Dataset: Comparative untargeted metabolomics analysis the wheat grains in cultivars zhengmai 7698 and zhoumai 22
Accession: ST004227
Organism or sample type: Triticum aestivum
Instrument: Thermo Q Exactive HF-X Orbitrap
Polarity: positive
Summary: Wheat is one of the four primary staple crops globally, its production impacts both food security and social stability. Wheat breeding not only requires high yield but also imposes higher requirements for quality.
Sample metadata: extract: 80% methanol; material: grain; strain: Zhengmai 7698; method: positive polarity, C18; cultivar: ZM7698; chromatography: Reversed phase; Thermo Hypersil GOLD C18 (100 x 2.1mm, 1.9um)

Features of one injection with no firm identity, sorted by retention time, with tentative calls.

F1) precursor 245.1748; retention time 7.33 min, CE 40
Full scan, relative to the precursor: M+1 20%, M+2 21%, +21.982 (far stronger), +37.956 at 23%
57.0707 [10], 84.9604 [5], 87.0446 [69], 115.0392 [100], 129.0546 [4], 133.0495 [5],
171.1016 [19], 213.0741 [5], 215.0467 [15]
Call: C13H25O4+; most likely C13H24O4 as [M+H]+. No structure assigned. Class: Fatty Acyls. Estimated probability 0.77.
Assigned peaks: m/z 171.1016 C9H15O3+ loss of C4H10O | m/z 133.0495 C5H9O4+ | m/z 129.0546 C6H9O3+ | m/z 115.0392 C5H7O3+ | m/z 87.0446 C4H7O2+ | m/z 57.0707 C4H9+

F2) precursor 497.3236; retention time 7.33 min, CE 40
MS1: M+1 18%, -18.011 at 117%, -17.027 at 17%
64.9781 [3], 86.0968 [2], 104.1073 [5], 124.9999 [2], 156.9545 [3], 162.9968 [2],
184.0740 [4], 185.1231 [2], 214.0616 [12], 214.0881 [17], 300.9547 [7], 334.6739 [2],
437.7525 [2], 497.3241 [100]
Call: By mass alone: 104.1073 C5H14NO+, 86.0968 C5H12N+.

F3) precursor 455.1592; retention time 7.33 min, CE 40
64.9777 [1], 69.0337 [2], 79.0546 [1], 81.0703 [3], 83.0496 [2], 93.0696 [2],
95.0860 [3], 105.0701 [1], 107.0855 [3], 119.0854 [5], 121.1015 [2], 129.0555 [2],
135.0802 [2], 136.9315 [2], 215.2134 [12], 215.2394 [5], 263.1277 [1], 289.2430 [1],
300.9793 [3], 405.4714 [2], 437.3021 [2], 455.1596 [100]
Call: By mass alone: 129.0555 C6H9O3+, 121.1015 C9H13+, 119.0854 C9H11+, 107.0855 C8H11+, 105.0701 C8H9+, 95.0860 C7H11+, 93.0696 C7H9+, 83.0496 C5H7O+, 81.0703 C6H9+, 79.0546 C6H7+, 69.0337 C4H5O+. The spectrum may be mixed.

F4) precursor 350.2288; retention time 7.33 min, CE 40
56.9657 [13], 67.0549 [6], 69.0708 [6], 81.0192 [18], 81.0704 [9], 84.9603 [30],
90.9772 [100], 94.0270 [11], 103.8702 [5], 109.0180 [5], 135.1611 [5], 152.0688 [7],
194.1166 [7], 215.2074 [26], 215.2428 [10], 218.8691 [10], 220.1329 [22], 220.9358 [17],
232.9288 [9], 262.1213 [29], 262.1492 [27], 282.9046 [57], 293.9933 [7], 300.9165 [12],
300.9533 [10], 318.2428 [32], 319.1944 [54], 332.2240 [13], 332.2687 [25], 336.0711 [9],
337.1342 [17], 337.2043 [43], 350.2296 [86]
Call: Best ion formula, uncertain: C18H33NNaO4+. Another ion of the same compound would help confirm this. The spectrum may be mixed.

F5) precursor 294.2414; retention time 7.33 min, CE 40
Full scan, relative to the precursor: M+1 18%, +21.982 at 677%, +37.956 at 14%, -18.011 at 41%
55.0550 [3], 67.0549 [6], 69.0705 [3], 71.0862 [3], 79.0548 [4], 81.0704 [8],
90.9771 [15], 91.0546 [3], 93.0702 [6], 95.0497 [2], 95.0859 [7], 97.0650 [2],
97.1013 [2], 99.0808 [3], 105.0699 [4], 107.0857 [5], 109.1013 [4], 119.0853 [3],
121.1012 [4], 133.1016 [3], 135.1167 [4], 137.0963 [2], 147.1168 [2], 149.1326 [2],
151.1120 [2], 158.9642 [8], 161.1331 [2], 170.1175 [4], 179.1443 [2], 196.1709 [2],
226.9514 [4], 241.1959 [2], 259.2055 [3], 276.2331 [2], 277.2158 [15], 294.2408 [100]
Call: Mass differences fit NH3 to 277.2158, H2O + NH3 to 259.2055. By mass alone: 161.1331 C12H17+, 149.1326 C11H17+, 147.1168 C11H15+, 135.1167 C10H15+, 133.1016 C10H13+, 121.1012 C9H13+, 119.0853 C9H11+, 109.1013 C8H13+, 107.0857 C8H11+, 105.0699 C8H9+, 99.0808 C6H11O+, 97.1013 C7H13+, 97.0650 C6H9O+, 95.0859 C7H11+, 95.0497 C6H7O+, 93.0702 C7H9+, 91.0546 C7H7+, 81.0704 C6H9+, 79.0548 C6H7+, 71.0862 C5H11+, 69.0705 C5H9+, 67.0549 C5H7+, 55.0550 C4H7+.

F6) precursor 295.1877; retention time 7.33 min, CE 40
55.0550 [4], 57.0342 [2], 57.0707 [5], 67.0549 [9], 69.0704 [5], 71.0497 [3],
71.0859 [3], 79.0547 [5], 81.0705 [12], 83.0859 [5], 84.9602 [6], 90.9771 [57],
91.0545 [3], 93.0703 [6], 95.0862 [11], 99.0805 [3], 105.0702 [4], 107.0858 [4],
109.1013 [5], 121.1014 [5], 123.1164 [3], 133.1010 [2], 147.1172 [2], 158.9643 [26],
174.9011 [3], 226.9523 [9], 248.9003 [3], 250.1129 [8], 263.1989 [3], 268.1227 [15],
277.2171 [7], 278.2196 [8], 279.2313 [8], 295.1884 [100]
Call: Best ion formula, uncertain: C15H28NaO4+. Another ion of the same compound would help confirm this. The spectrum may be mixed.

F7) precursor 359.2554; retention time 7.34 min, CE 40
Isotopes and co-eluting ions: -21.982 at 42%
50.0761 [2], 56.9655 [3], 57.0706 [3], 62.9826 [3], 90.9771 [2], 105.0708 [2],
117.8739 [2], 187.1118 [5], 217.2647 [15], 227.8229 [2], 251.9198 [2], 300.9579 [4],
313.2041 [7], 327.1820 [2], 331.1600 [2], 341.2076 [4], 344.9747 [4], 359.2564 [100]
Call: The ion is C21H36NaO3+. Another ion of the same compound would help confirm this.

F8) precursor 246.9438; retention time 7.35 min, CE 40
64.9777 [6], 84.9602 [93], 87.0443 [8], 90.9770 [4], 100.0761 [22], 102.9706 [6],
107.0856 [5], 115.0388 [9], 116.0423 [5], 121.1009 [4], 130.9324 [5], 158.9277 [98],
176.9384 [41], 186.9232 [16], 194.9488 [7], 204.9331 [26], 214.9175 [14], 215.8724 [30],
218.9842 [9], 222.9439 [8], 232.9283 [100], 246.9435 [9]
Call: Likely inorganic or metal-containing ion. Estimated probability 0.80. The spectrum may be mixed.

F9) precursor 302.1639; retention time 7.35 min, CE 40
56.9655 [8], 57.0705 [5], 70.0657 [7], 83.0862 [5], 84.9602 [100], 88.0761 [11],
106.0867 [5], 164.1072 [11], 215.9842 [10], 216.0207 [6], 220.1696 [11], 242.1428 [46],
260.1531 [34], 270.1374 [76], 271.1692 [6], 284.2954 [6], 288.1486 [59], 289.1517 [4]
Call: Mass differences fit CH4O to 270.1374, C2H2O to 260.1531, C2H4O2 to 242.1428. By mass alone: 88.0761 C4H10NO+, 70.0657 C4H8N+, 57.0705 C4H9+. The spectrum may be mixed.

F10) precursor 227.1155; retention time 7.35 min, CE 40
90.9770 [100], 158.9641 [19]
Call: The ion is C12H16N2NaO+. Another ion of the same compound would help confirm this. Much of the strong signal is not assigned to this ion. The spectrum may be mixed.

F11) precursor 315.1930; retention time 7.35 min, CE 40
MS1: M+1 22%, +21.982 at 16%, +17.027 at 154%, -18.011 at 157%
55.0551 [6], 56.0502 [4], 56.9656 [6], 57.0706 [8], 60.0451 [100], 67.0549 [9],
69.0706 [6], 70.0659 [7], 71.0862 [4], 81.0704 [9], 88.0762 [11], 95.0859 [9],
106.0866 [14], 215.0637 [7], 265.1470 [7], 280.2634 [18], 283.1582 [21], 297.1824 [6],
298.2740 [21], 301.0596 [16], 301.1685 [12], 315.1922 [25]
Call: Best ion formula, uncertain: C18H28NaO3+. Another ion of the same compound would help confirm this. Much of the strong signal is not assigned to this ion.

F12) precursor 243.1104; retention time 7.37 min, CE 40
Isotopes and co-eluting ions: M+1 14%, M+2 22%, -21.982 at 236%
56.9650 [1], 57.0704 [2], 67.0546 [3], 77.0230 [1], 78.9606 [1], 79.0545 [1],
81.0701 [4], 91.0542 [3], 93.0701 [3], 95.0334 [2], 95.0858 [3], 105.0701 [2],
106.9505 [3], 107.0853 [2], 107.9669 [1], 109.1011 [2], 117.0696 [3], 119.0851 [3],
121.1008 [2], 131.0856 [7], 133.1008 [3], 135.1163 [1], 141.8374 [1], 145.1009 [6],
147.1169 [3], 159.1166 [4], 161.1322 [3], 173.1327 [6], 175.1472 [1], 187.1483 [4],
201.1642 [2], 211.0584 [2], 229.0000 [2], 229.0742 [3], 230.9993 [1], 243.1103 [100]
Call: Tentatively O=c1cccc2n1CC1CC2CN(CO)C1 (C12H16N2O2, [M+Na]+). Another ion of the same compound would help confirm this. Estimated probability 0.62.
Assigned peaks: m/z 243.1103 C12H16N2NaO2+ precursor | m/z 159.1166 C12H15+ loss of HN2NaO2 | m/z 147.1169 C11H15+ loss of CHN2NaO2 | m/z 145.1009 C11H13+ loss of CH3N2NaO2 | m/z 135.1163 C10H15+ | m/z 133.1008 C10H13+ | m/z 131.0856 C10H11+ | m/z 121.1008 C9H13+ | m/z 119.0851 C9H11+ | m/z 117.0696 C9H9+ | m/z 109.1011 C8H13+ | m/z 107.0853 C8H11+ | m/z 105.0701 C8H9+ | m/z 95.0858 C7H11+ | m/z 93.0701 C7H9+ | m/z 91.0542 C7H7+ | m/z 81.0701 C6H9+ | m/z 79.0545 C6H7+ | m/z 67.0546 C5H7+ | m/z 57.0704 C4H9+

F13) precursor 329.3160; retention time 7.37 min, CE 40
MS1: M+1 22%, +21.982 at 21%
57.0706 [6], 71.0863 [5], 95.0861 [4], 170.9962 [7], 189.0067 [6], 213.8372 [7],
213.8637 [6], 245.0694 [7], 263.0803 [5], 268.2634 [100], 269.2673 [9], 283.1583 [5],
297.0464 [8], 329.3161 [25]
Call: The ion is C19H41N2O2+. A better scan would help confirm this. Estimated probability 0.94.
Ranked candidates for C19H40N2O2 [M+H]+: N,N-dimethyl-3-(tetradecanoylamino)propan-1-amine oxide, CCCCCCCCCCCCCC(=O)NCCC[N+](C)(C)[O-] 31% | 5-(dodecanoylamino)-N,N-dimethylpentan-1-amine oxide, CCCCCCCCCCCC(=O)NCCCCC[N+](C)(C)[O-] 3% | other 66%
Assigned peaks: m/z 329.3161 C19H41N2O2+ precursor | m/z 268.2634 C17H34NO+ loss of C2H7NO | m/z 95.0861 C7H11+ | m/z 71.0863 C5H11+ | m/z 57.0706 C4H9+

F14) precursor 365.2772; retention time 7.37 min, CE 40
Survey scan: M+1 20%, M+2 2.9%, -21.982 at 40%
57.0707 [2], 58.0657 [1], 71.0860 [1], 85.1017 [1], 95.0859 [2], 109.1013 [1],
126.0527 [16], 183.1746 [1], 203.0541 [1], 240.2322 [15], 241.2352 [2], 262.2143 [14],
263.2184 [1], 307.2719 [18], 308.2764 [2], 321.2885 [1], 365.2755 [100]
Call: Ranked ion formulas (unconfirmed): C19H38N2NaO3+ (79% of fragment height). By mass alone: 109.1013 C8H13+, 95.0859 C7H11+, 85.1017 C6H13+, 71.0860 C5H11+, 57.0707 C4H9+.

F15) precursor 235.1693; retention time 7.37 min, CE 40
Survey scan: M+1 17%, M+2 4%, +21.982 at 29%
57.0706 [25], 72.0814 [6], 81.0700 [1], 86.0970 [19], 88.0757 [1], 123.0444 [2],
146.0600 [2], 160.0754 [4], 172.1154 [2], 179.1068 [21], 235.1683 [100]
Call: Mass differences fit C4H8 to 179.1068. By mass alone: 123.0444 C7H7O2+, 86.0970 C5H12N+, 72.0814 C4H10N+, 57.0706 C4H9+.
